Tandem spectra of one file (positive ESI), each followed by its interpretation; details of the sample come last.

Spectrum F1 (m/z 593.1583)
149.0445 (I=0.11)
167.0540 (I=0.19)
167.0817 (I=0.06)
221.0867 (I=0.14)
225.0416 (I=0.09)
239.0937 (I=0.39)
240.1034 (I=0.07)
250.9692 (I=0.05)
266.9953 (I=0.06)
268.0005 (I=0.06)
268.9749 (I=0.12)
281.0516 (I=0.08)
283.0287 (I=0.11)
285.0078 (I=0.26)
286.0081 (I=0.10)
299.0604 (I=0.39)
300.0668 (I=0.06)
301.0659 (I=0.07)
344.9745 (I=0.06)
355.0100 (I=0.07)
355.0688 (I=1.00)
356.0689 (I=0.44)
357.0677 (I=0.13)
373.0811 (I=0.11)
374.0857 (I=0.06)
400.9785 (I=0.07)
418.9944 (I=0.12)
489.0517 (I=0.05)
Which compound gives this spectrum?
Likely siloxane background ion. (p = 0.95). Elutes at 676 s.

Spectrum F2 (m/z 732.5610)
128.1103 (I=0.04)
177.1651 (I=0.07)
245.2249 (I=0.14) <C18H29+>
262.2516 (I=0.17) <C18H32N+>
264.2563 (I=0.07)
265.2417 (I=0.05)
280.2752 (I=0.12)
298.2719 (I=0.21) <C18H36NO2+>
378.2849 (I=0.04) <C19H40NO6+>
389.2215 (I=0.05)
506.4945 (I=0.05) <C33H64NO2+>
516.4711 (I=0.08)
534.4861 (I=0.06) <C34H64NO3+ (C6H14O7 lost)>
545.8576 (I=0.05)
552.4946 (I=0.32) <C34H66NO4+ (C6H12O6 lost)>
553.4915 (I=0.11) <C38H65O2+ (C2H13NO8 lost)>
558.0571 (I=0.05)
570.5087 (I=1.00) <C34H68NO5+ (C6H10O5 lost)>
570.5848 (I=0.10) <C36H76NO3+ (C4H2O7 lost)>
571.5049 (I=0.18) <C38H67O3+ (C2H11NO7 lost)>
572.4745 (I=0.06)
572.5015 (I=0.12) <C37H66NO3+ (C3H12O7 lost)>
573.5176 (I=0.04) <C38H69O3+ (C2H9NO7 lost)>
670.6724 (I=0.04)
671.4641 (I=0.06)
687.4482 (I=0.11)
688.4559 (I=0.05)
730.6138 (I=0.05)
Annotation?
Likely the lipid HexCer 34:1;O4 (C40H77NO10, [M+H]+). (p = 0.75). Elutes at 672 s.

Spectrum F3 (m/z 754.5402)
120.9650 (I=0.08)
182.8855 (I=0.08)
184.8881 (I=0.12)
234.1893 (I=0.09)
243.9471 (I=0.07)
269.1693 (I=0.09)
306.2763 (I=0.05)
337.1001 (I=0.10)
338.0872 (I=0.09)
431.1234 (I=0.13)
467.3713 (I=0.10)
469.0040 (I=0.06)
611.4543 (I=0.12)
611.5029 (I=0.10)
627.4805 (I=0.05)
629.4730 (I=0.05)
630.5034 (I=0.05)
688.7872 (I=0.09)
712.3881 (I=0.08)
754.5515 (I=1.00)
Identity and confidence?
Best ion formula, uncertain: C40H77NNaO10+. Another ion of the same compound would help confirm this. Elutes at 673 s.

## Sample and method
Organism: Citrus sinensis
Acquired on: maXis 4G
Preparation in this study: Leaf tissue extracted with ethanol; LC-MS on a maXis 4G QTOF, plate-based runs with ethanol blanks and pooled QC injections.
Extract: ethanol
Material: leaf
Strain: Valencia orange
Dataset: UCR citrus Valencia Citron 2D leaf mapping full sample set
